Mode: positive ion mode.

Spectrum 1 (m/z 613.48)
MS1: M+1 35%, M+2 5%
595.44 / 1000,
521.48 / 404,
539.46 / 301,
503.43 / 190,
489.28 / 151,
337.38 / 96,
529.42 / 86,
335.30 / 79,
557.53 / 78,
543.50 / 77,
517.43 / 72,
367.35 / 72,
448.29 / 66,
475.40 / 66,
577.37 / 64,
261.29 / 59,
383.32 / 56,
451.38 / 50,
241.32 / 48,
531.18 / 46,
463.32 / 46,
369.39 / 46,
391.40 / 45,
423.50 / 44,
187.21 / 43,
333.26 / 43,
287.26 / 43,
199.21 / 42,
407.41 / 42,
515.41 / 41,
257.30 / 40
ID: Ion formula probably C39H65O5+. The call may need more than this one scan. RT = 2684 s Energy setting: 35.

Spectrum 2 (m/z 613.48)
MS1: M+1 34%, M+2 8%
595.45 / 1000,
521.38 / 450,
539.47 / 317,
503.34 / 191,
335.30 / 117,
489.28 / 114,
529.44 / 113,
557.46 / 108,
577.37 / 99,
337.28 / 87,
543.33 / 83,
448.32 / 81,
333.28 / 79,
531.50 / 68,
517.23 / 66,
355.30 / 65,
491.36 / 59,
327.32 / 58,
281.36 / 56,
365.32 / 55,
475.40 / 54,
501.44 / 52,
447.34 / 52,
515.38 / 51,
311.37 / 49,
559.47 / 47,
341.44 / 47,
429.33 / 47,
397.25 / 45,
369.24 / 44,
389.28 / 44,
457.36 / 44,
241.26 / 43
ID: Ion formula probably C39H65O5+. The call may need more than this one scan. RT = 2686 s Energy setting: 35.

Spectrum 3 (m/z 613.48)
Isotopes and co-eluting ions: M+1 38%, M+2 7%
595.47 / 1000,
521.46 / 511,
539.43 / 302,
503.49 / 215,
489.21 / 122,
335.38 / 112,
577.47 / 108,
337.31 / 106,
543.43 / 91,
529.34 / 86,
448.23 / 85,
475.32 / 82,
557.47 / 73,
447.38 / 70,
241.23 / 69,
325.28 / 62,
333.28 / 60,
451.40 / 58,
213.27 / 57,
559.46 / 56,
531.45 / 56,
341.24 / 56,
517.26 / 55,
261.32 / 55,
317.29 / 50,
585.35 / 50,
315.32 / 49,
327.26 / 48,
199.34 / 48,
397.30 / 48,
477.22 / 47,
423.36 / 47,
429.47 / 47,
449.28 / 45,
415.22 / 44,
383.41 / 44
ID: Ion formula probably C39H65O5+. RT = 2690 s Energy setting: 35.

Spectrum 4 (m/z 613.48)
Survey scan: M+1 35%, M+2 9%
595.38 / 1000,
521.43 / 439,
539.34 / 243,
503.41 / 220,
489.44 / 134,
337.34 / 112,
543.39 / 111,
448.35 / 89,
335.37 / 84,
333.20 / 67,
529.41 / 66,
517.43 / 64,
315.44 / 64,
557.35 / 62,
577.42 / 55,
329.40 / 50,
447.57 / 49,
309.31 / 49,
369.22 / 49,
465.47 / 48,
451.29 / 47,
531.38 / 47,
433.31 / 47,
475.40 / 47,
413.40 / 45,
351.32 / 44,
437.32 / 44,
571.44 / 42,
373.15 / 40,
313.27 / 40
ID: Ion formula probably C39H65O5+. The call may need more than this one scan. RT = 2692 s Energy setting: 35.

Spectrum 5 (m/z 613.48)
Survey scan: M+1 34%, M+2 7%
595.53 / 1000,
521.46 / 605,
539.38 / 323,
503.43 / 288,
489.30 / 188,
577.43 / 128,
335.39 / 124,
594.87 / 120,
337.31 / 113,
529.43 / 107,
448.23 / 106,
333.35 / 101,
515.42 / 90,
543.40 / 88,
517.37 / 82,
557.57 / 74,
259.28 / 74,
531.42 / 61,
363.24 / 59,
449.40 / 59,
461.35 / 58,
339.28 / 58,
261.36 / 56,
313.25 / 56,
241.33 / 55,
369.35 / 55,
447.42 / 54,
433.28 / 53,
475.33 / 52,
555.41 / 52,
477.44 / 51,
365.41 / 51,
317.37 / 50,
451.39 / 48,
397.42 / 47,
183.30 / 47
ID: Ion formula probably C39H65O5+. The call may need more than this one scan. RT = 2694 s Energy setting: 35.

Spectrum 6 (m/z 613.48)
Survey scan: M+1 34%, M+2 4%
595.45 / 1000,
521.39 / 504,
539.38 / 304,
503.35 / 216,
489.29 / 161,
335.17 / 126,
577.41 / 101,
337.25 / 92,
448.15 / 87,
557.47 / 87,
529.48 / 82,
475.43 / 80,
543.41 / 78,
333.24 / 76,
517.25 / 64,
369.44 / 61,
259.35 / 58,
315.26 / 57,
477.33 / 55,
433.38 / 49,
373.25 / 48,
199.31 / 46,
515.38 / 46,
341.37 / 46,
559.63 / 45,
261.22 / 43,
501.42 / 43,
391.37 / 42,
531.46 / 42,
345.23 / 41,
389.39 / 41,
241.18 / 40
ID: Ion formula probably C39H65O5+. The call may need more than this one scan. RT = 2698 s Energy setting: 35.

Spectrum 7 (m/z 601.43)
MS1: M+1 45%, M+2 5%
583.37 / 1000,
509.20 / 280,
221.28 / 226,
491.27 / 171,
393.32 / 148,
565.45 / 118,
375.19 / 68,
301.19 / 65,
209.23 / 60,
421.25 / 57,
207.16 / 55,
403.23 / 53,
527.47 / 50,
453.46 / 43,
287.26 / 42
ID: Ion formula probably C40H57O4+. The call may need more than this one scan. RT = 2699 s Energy setting: 35.

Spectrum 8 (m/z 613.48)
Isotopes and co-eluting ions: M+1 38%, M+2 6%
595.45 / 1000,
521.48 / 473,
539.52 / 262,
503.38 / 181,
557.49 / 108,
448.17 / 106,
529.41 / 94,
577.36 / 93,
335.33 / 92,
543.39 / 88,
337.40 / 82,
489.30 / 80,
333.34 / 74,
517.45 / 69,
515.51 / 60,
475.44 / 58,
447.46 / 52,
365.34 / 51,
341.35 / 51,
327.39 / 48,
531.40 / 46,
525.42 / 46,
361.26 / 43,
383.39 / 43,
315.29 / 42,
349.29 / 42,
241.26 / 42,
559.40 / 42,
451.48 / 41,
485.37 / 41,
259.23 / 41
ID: Ion formula probably C39H65O5+. The call may need more than this one scan. RT = 2700 s Energy setting: 35.

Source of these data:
Organism listed for the study: Spinacia oleracea
Acquired on: LTQ-FT (Thermo Fisher Scientific)
Sample metadata: cultivar: Nihon; organism: Spinacia oleracea; tissue: leaf
Study: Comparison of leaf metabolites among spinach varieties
